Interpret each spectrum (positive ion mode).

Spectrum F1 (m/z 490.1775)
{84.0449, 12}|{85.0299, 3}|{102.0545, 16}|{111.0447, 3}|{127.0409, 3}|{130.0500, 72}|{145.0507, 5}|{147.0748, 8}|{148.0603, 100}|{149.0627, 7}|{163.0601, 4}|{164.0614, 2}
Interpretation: Likely magnesium adduct ion: MgC17H30N4O11+. Estimated probability 0.56. tR 0.4 min.

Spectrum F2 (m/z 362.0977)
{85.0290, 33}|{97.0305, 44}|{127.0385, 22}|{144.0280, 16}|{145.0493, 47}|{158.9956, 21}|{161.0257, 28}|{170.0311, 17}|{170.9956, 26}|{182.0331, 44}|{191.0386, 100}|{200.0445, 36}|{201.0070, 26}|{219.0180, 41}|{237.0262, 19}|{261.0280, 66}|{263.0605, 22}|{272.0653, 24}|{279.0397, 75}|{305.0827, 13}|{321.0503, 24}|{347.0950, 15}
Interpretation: Precursor loses C6H10O5 to 200.0445, C6H12O6 to 182.0331. Small ions: 85.0290 C4H5O2+. tR 0.4 min.

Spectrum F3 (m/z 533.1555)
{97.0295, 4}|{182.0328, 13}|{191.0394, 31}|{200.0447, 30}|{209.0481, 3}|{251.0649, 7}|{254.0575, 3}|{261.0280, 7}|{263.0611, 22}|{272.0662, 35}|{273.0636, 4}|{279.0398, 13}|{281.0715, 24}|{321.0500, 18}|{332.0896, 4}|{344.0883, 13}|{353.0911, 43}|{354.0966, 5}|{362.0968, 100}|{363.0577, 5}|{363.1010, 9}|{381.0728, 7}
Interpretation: Precursor loses C6H12O6 to 353.0911. Formula candidates: C20H29N4O11S+, score 0.11. tR 0.4 min.

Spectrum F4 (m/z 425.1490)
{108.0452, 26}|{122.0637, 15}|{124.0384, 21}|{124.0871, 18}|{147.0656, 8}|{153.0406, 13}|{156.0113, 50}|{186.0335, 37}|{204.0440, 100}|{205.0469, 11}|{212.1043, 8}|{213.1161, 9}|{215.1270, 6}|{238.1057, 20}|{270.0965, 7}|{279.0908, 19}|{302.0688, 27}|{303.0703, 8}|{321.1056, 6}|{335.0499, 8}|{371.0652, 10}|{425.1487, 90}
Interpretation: Likely formula C18H24N4O6S ([M+H]+, ion C18H25N4O6S+). Estimated probability 0.70. tR 2.6 min.
Fragment ions: 108.0452 = C6H6NO+ | 122.0637 = C4H12NOS+ | 124.0384 = C6H6NO2+ | 124.0871 = C6H10N3+ | 153.0406 = C5H5N4O2+ | 156.0113 = C6H6NO2S+ | 213.1161 = C9H17N4S+ | 215.1270 = C11H19O4+ | 238.1057 = C10H14N4O3+• | 270.0965 = C12H16NO6+ | 279.0908 = C12H15N4O2S+ | 302.0688 = C12H16NO6S+ | 425.1487 = C18H25N4O6S+ (precursor)
Possible structures for C18H24N4O6S [M+H]+ (probability): Cc1cc(C)nc(NS(=O)(=O)c2ccc(NC3OC(C)C(O)C(O)C3O)cc2)n1 (in silico), p=15% | not listed, p=85%

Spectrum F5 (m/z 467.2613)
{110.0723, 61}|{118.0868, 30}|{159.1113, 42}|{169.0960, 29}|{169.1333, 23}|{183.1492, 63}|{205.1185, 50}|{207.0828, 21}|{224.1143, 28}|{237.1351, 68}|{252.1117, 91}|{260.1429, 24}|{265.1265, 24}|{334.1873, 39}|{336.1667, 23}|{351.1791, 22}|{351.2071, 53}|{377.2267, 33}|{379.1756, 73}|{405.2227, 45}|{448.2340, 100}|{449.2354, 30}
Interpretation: Small ions: 118.0868 C5H12NO2+. tR 3.0 min.

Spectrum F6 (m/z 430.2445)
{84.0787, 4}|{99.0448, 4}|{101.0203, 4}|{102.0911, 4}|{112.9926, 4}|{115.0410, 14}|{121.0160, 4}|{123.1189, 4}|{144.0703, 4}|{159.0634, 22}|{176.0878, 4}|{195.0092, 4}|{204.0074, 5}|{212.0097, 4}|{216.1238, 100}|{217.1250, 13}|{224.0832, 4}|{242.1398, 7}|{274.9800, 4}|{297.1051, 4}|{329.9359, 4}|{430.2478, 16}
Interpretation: Likely COC(=O)CCC(=O)OCCN1C(C)(C)CC(OC(=O)CCC(=O)OC)CC1(C)C (C21H35NO8, [M+H]+). Estimated probability 0.75. tR 3.4 min.
Fragment ions: 102.0911 = C5H12NO+ | 115.0410 = C8H5N+• | 216.1238 = C10H18NO4+ | 242.1398 = C12H20NO4+ | 430.2478 = C21H36NO8+ (precursor)
Possible structures for C21H35NO8 [M+H]+ (probability): COC(=O)CCC(=O)OCCN1C(C)(C)CC(OC(=O)CCC(=O)OC)CC1(C)C, p=75% | not listed, p=25%

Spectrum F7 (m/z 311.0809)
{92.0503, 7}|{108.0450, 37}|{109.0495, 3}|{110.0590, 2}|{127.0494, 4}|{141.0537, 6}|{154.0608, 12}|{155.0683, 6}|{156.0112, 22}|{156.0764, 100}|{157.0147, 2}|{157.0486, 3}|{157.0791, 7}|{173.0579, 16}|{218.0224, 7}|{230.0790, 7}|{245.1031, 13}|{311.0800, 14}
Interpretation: Likely Sulfadimethoxine, COc1cc(NS(=O)(=O)c2ccc(N)cc2)nc(OC)n1 (C12H14N4O4S, [M+H]+). Estimated probability 0.78. tR 3.9 min.
Fragment ions: 92.0503 = C6H6N+ | 108.0450 = C6H6NO+ | 154.0608 = C6H8N3O2+ | 156.0112 = C6H6NO2S+ | 156.0764 = C6H10N3O2+ | 173.0579 = C9H7N3O+• | 218.0224 = C6H8N3O4S+ loss of C6H7N | 245.1031 = C12H13N4O2+ loss of H2O2S | 311.0800 = C12H15N4O4S+ (precursor)
Possible structures for C12H14N4O4S [M+H]+ (probability): Sulfadimethoxine, COc1cc(NS(=O)(=O)c2ccc(N)cc2)nc(OC)n1, p=78% | sulphamoprine, COc1cc(OC)nc(NS(=O)(=O)c2ccc(N)cc2)n1, p=9% | Sulfadoxine, COc1ncnc(NS(=O)(=O)c2ccc(N)cc2)c1OC, p=5% | not listed, p=8%

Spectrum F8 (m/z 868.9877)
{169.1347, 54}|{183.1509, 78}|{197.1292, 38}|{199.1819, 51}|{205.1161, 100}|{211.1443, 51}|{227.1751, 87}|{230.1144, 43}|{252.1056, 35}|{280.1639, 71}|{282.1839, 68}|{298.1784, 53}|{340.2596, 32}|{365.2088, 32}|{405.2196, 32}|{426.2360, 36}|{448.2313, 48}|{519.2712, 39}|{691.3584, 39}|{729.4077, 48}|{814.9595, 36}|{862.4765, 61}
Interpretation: Precursor loses 3 H2O to 814.9595. tR 4.3 min.

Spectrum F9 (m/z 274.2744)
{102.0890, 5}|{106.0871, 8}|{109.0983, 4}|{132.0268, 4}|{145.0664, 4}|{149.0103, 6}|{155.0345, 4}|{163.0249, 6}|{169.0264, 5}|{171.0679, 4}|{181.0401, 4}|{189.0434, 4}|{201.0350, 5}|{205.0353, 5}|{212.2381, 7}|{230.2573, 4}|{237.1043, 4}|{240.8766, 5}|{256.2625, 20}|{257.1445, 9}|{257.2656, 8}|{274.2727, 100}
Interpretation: Composition C16H36NO2+; not identified further. tR 5.3 min.

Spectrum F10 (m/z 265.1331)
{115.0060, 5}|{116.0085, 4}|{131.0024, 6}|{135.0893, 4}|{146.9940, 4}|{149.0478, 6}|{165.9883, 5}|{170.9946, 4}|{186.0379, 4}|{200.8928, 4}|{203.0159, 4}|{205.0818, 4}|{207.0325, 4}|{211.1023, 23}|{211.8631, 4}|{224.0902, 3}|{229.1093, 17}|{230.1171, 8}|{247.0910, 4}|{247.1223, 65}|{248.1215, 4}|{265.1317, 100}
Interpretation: Precursor loses H2O to 247.1223, 3 H2O to 211.1023. tR 6.1 min.

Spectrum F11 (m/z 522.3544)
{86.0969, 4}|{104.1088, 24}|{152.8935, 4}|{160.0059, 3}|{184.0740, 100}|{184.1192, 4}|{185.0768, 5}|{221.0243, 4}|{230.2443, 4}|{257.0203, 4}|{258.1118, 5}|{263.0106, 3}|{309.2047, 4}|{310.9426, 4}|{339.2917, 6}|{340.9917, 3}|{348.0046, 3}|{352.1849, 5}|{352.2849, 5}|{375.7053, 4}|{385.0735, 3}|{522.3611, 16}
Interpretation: Composition C26H53NO7P+; not identified further. Likely class: Glycerophospholipids. A better scan would help confirm this. Estimated probability 0.98. tR 6.7 min.
Fragment ions: 184.0740 = C5H15NO4P+ | 352.2849 = C21H38NO3+ | 522.3611 = C26H53NO7P+ (precursor)

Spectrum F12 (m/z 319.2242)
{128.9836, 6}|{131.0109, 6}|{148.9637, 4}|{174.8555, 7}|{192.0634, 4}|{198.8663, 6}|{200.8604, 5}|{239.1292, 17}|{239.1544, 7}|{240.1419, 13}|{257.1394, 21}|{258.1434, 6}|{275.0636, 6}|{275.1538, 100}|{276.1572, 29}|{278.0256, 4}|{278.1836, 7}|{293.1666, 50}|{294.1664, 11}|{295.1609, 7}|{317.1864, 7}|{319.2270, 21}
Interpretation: Composition C18H32NaO3+; not identified further. Another ion of the same compound would help confirm this. Much of the strong signal is not assigned to this ion. tR 6.9 min.

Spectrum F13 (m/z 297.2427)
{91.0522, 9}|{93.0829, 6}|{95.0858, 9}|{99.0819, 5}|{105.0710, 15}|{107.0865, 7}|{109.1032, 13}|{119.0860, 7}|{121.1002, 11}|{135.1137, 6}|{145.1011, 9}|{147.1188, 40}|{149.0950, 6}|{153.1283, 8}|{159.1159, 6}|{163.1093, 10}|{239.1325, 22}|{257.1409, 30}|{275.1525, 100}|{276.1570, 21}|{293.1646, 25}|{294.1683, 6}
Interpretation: Ion formula probably C18H33O3+. Much of the strong signal is not assigned to this ion. tR 7.0 min.

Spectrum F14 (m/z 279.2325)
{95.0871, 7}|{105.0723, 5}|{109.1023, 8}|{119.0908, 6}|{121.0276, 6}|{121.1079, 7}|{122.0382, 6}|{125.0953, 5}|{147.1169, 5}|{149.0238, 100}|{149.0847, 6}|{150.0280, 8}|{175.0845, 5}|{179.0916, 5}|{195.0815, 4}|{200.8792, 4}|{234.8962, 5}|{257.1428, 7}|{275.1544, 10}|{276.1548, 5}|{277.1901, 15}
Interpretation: Ion formula probably C18H31O2+. A better scan would help confirm this. Much of the strong signal is not assigned to this ion. tR 7.0 min.

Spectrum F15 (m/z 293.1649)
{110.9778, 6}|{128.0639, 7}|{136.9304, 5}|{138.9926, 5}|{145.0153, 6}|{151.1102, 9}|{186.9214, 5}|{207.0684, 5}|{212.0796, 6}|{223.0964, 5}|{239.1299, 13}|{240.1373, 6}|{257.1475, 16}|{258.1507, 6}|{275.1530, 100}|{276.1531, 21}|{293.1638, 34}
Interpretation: Formula candidates: C19H21N2O+, score 0.98. The first would be C19H20N2O as [M+H]+. Assuming C19H21N2O+: peaks explained: 275.1530 C19H19N2+, 240.1373 C16H18NO+. tR 7.1 min.

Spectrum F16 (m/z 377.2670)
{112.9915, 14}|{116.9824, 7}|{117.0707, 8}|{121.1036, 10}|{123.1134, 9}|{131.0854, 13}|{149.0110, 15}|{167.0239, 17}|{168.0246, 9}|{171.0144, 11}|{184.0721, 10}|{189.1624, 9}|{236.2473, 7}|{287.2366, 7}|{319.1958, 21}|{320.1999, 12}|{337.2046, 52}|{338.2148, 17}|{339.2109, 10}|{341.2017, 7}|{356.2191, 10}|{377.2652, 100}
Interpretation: Ion formula probably C21H38NaO4+. Another ion of the same compound would help confirm this. Much of the strong signal is not assigned to this ion. tR 7.6 min.

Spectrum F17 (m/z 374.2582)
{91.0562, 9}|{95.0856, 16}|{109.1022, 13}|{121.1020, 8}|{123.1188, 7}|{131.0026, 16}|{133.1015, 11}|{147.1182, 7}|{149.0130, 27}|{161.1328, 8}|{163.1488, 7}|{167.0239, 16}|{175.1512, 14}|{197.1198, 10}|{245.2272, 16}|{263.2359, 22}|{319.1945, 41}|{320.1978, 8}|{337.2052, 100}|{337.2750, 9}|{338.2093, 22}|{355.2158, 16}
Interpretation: Small ions: 163.1488 C12H19+, 161.1328 C12H17+, 133.1015 C10H13+, 95.0856 C7H11+. tR 7.6 min.

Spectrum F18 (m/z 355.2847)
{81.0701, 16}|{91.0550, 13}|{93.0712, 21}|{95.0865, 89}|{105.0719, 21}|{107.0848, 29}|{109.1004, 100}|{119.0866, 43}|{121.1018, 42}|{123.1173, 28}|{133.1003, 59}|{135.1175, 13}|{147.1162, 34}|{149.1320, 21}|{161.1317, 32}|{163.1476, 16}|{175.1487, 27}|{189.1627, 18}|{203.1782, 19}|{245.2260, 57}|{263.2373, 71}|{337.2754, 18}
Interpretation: Likely formula C21H38O4 ([M+H]+, ion C21H39O4+). Estimated probability 0.92. tR 7.6 min.
Fragment ions: 81.0701 = C6H9+ | 91.0550 = C7H7+ | 107.0848 = C8H11+ | 109.1004 = C8H13+ | 121.1018 = C9H13+ | 123.1173 = C9H15+ | 133.1003 = C10H13+ | 135.1175 = C10H15+ | 147.1162 = C11H15+ | 149.1320 = C11H17+ | 161.1317 = C12H17+ | 163.1476 = C12H19+ | 175.1487 = C13H19+ | 245.2260 = C18H29+ | 263.2373 = C18H31O+ loss of C3H8O3 | 337.2754 = C21H37O3+ loss of H2O

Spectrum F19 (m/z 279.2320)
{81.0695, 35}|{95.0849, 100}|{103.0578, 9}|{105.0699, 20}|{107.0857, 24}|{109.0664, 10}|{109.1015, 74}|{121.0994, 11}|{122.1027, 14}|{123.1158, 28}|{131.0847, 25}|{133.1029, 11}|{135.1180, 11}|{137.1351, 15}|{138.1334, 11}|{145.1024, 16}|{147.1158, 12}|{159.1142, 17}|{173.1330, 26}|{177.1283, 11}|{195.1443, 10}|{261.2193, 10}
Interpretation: Composition C18H31O2+; not identified further. A better scan would help confirm this. Estimated probability 0.98. tR 7.7 min.
Fragment ions: 81.0695 = C6H9+ | 95.0849 = C7H11+ | 105.0699 = C8H9+ | 107.0857 = C8H11+ | 109.1015 = C8H13+ | 123.1158 = C9H15+ | 131.0847 = C10H11+ | 177.1283 = C12H17O+

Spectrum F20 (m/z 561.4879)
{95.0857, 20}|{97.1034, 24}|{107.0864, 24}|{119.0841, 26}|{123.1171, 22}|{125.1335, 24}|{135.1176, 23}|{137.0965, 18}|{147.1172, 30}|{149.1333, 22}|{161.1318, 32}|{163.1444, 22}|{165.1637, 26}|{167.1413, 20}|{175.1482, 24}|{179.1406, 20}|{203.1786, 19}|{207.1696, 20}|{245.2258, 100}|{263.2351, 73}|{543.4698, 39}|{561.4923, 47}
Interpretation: Composition C36H65O4+; not identified further. tR 8.2 min.

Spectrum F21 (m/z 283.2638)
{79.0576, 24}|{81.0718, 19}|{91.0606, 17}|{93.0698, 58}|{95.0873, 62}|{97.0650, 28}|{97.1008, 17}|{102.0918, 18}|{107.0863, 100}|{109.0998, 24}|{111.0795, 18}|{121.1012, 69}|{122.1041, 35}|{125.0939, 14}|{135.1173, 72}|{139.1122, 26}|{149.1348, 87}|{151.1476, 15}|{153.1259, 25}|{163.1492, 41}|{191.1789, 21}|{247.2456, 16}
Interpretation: Composition C18H35O2+; not identified further. A better scan would help confirm this. tR 8.5 min.

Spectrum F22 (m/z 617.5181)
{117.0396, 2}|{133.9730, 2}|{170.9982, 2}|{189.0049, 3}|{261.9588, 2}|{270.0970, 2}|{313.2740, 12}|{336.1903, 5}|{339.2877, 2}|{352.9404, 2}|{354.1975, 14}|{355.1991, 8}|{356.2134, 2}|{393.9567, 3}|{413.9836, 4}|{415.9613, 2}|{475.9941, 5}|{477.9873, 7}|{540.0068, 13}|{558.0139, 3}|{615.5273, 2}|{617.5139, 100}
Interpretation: Not annotated. tR 8.6 min.

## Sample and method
Organism or sample type: Homo sapiens
MS platform: maXis
Study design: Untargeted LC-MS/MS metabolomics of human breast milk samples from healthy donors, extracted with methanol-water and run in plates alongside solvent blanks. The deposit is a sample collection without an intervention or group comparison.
Extract: methanol-water (4:1)
Method: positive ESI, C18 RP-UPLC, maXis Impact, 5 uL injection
Material: breast milk
Clinical group: healthy
